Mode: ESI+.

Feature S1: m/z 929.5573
(104.108, 22) C5H14NO+
(164.007, 9) C2H8NNaO4P+
(269.977, 11)
(288.039, 10)
(336.125, 10)
(382.002, 9)
(413.293, 10)
(415.133, 9)
(416.233, 11)
(433.232, 33)
(434.258, 11)
(454.291, 13)
(458.858, 11)
(459.253, 13)
(476.275, 100)
(476.422, 9)
(477.280, 68)
(481.305, 10)
(496.339, 19)
(497.398, 10)
(498.254, 13)
(518.321, 41)
(519.328, 25)
(519.400, 11)
(526.829, 10)
(694.852, 10)
(878.454, 12)
(922.010, 16)
Annotation: Tentative composition C42H88N2NaO14P2+. This ion alone may not settle the call. RT 6.8 min.

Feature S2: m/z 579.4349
(55.913, 10)
(109.063, 11) C5H10NaO+
(137.106, 12)
(163.113, 11) C11H15O+
(184.944, 10)
(207.064, 10) C11H11O4+
(207.136, 10)
(235.122, 12)
(239.843, 12)
(271.179, 10)
(272.181, 11) C12H27NNaO4+
(274.143, 10)
(283.128, 11)
(300.183, 13)
(300.369, 15)
(301.213, 100)
(302.217, 21)
(302.796, 10)
(307.201, 14)
(353.213, 11)
(367.216, 11) C17H32N2NaO5+
(383.252, 12)
(409.261, 11)
(445.293, 10)
(519.312, 10)
(539.306, 10)
(539.422, 13) C30H60NaO6+ (CN2 lost)
(561.411, 10)
Annotation: Tentative composition C31H60N2NaO6+. This ion alone may not settle the call. RT 9.0 min.

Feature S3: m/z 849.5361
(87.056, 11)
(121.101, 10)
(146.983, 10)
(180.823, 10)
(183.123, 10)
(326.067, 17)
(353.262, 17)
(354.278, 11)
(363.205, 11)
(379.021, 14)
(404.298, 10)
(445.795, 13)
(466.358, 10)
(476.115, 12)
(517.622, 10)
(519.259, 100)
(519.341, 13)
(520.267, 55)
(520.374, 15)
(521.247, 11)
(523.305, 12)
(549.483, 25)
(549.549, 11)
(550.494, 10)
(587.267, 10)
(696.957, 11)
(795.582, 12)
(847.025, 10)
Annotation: Low-mass fragments fit 121.101 C9H13+, 87.056 C3H7N2O+. No confident formula. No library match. RT 8.4 min.

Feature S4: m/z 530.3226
(49.914, 19)
(84.084, 14)
(104.110, 32)
(124.112, 13) C8H14N+
(133.096, 16)
(144.041, 12)
(146.986, 19)
(175.008, 11)
(206.969, 12)
(211.105, 12)
(217.138, 14)
(277.096, 14)
(313.860, 12)
(325.019, 12)
(325.276, 34)
(326.219, 13)
(326.277, 20)
(386.136, 11)
(405.915, 15)
(427.218, 15) C20H37NaO6P+
(435.226, 11)
(443.200, 14)
(461.195, 35)
(465.423, 12)
(471.248, 100) C22H41NaO7P+ (C3H9N lost)
(471.347, 13)
(472.251, 78)
(530.316, 39) precursor
Annotation: Tentatively the lipid LPC 17:1 (C25H50NO7P, [M+Na]+). RT 6.7 min.

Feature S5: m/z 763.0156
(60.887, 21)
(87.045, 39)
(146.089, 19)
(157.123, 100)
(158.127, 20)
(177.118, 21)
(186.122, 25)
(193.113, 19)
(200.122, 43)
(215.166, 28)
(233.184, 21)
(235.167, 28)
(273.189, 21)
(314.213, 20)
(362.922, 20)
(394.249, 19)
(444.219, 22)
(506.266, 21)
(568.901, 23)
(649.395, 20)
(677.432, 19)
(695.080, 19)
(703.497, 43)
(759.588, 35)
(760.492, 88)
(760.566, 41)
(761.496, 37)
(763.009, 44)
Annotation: Low-mass fragments fit 157.123 C9H17O2+, 87.045 C4H7O2+. No confident formula. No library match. RT 11.2 min.

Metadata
Organism listed for the study: Homo sapiens
Acquired on: maXis
Preparation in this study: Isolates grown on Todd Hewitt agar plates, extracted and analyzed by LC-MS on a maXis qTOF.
Medium: Todd Hewitt agar
Material: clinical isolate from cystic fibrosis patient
Study: CF Strains Todd Hewitt Agar
Tags: Cystic fibrosis, bacterial isolates
